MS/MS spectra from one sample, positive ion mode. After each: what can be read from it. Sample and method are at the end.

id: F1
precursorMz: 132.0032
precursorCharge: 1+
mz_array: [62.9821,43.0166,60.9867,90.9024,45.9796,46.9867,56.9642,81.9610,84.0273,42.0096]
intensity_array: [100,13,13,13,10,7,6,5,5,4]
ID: Likely inorganic or metal-containing ion. Estimated probability 0.80. Retention 5.6 min.

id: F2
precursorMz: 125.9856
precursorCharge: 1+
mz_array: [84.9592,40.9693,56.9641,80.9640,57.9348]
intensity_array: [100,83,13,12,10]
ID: Likely inorganic or metal-containing ion. Estimated probability 0.80. Retention 5.6 min.

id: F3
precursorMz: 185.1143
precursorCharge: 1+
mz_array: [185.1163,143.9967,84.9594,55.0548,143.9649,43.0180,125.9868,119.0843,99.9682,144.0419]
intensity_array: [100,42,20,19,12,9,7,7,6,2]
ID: Likely inorganic or metal-containing ion. This scan alone may not settle the call. Estimated probability 0.78. Retention 5.6 min.

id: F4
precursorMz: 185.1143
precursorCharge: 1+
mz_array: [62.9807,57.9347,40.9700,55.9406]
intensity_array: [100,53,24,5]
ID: Likely inorganic or metal-containing ion. This scan alone may not settle the call. Estimated probability 0.78. Retention 5.6 min.

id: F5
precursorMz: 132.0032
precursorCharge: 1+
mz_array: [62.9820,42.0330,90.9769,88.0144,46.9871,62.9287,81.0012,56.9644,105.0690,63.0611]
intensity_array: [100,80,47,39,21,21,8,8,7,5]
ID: Likely inorganic or metal-containing ion. Estimated probability 0.80. Retention 5.6 min.

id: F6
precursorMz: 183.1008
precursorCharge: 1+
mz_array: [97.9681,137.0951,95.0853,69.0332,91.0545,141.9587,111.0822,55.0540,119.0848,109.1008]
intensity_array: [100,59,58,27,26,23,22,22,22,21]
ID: Losses from the precursor: CH2O2 to 137.0951, CH2O2 + H2O to 119.0848, C2H2O3 to 109.1008. Likely formula C10H14O3 ([M+H]+, ion C10H15O3+). Estimated probability 0.92. Retention 5.7 min.

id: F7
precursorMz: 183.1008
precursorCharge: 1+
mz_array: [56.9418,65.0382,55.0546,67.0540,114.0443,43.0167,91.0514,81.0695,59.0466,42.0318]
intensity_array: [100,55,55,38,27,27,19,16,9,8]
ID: Tentative composition C10H15O3+. Retention 5.7 min.

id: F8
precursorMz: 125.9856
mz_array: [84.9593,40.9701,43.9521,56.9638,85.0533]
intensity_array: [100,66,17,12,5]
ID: Likely inorganic or metal-containing ion. Estimated probability 0.80. Retention 5.7 min.

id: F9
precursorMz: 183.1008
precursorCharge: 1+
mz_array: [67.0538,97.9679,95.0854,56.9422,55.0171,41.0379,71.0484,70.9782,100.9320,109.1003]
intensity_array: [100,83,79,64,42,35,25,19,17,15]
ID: Losses from the precursor: C2H2O3 to 109.1003. Tentative composition C10H15O3+. Estimated probability 0.76. Retention 5.7 min.

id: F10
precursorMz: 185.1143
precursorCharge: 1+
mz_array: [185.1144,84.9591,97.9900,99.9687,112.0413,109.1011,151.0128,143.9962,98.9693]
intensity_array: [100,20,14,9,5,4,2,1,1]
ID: Likely inorganic or metal-containing ion. This scan alone may not settle the call. Estimated probability 0.78. Retention 5.7 min.

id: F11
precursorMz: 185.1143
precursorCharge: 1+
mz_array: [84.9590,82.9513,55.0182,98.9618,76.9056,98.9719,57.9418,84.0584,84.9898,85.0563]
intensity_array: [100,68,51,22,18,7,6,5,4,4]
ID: Likely inorganic or metal-containing ion. This scan alone may not settle the call. Estimated probability 0.78. Retention 5.7 min.

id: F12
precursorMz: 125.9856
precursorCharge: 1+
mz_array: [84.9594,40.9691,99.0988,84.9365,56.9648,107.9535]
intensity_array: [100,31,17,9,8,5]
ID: Likely inorganic or metal-containing ion. Estimated probability 0.80. Retention 5.7 min.

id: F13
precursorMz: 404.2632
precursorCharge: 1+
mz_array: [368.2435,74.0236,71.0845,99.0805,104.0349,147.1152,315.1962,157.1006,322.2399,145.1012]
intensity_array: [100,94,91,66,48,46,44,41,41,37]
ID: Tentative composition C20H38NO7+. Estimated probability 0.55. Retention 5.7 min.

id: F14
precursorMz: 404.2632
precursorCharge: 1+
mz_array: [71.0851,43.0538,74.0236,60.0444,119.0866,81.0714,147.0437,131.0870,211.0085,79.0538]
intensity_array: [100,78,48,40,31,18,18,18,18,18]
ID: Tentative composition C20H38NO7+. This scan alone may not settle the call. Estimated probability 0.83. Retention 5.7 min.

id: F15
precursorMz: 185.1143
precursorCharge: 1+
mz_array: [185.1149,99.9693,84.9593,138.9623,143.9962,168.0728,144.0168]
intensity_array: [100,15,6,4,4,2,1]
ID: Likely inorganic or metal-containing ion. Estimated probability 0.80. Retention 5.7 min.

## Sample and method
Organism or sample type: Aspergillus section Flavi
Mass spectrometer: Agilent Quadrupole Time-of-Flight LC/MS
Extract: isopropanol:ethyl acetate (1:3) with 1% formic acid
Time: 7 days
Material: agar culture plugs
Medium: Czapek yeast agar (CYA)
Study: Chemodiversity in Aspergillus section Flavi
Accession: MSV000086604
